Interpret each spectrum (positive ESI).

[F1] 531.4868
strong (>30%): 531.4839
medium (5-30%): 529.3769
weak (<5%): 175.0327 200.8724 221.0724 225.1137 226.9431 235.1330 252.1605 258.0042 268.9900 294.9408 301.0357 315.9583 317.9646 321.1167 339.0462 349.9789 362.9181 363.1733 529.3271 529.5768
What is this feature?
Tentative composition C32H64N2NaO2+. Another ion of the same compound would help confirm this. Retention 583 s.

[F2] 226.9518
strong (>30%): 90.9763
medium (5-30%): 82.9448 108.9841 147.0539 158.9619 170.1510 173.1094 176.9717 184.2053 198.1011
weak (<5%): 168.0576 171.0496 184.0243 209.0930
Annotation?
Reads as salt cluster ion (C3H3O6Na4+). Retention 585 s.

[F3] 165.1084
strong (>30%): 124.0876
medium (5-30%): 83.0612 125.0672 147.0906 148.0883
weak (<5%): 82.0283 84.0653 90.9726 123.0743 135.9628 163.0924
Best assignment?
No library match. No formula scored well. Retention 586 s.

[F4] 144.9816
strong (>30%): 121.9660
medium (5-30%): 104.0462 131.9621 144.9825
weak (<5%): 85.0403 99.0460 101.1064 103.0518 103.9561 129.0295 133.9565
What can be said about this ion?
Likely inorganic or metal-containing ion. Retention 591 s.

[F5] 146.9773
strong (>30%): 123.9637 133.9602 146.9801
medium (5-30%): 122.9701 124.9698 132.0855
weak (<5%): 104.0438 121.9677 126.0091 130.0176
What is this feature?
Likely inorganic or metal-containing ion. Retention 596 s.

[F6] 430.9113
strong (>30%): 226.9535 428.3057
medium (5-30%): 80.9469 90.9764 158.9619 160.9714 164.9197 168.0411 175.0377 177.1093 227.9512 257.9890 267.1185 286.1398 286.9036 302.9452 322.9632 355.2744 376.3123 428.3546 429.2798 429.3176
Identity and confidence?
Likely inorganic or metal-containing ion. This scan alone may not settle the call. Retention 597 s.

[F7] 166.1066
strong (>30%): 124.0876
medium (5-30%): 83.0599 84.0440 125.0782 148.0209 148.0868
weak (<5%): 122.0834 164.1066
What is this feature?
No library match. No formula scored well. Low-mass fragments fit 83.0599 C4H7N2+. Retention 598 s.

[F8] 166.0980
strong (>30%): 124.0871 [C6H10N3+ (loss of C2H2O)] 166.0975 [C8H12N3O+ precursor]
medium (5-30%): 83.0607 [C4H7N2+ (loss of C4H5NO)] 125.0886
weak (<5%): 80.9532 98.0934 107.0579 109.0515 123.0938 123.9292 123.9790 125.0737 126.0625 126.0957 148.0852 149.0854 150.0967
Which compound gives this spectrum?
C8H12N3O+; most likely C8H11N3O as [M+H]+. No structure assigned. This scan alone may not settle the call. Retention 600 s.

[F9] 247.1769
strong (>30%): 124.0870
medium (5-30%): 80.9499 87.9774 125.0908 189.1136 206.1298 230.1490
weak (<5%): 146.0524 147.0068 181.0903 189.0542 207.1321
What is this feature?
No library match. Tentative formulas, best first: C10H23N4O3+ 0.31. Retention 601 s.

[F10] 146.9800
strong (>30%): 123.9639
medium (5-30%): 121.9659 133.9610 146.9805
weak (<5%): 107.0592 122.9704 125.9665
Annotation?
Likely inorganic or metal-containing ion. Retention 605 s.

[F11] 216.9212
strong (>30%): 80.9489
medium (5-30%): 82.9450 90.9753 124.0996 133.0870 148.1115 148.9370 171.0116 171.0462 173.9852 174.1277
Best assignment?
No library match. No formula scored well. Retention 606 s.

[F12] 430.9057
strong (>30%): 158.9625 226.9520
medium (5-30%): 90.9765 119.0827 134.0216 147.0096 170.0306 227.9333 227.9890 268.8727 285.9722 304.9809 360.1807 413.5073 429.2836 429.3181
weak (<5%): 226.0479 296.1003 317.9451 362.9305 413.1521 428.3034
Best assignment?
Likely inorganic or metal-containing ion. Retention 608 s.

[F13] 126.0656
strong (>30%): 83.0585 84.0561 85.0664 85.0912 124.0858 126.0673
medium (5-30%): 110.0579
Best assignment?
Tentative composition C5H8N3O+. This scan alone may not settle the call. Retention 613 s.

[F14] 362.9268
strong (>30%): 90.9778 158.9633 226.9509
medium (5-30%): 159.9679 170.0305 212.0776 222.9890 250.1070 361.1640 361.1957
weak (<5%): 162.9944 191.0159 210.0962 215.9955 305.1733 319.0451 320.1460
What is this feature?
Likely inorganic or metal-containing ion. Retention 613 s.

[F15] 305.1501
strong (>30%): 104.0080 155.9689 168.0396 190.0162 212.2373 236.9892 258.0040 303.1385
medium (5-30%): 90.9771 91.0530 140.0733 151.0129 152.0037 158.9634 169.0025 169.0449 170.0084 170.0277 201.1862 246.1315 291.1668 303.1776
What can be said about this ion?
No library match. No formula scored well. Retention 617 s.

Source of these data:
Mass spectrometer: maXis
Study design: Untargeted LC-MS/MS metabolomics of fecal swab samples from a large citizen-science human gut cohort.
This injection: run type: blank
Study: AmericanGut3K dataset
Repository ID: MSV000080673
